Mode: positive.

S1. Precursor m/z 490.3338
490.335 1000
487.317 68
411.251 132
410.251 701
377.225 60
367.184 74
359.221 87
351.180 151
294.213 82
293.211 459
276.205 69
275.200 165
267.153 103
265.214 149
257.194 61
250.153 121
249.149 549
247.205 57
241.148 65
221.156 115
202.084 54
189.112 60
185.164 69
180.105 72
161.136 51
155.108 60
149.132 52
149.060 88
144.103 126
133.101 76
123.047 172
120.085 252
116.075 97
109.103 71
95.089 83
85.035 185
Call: Ion formula probably C25H48NO8+. Observed at 4.3 min.

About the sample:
Sample origin: Mus musculus
Mass spectrometer: maXis 4G
Treatment: vehicle
Time: time point 2
Extract: methanol-water (7:3)
Material: feces
Study: Bile acids gavage experiment
Repository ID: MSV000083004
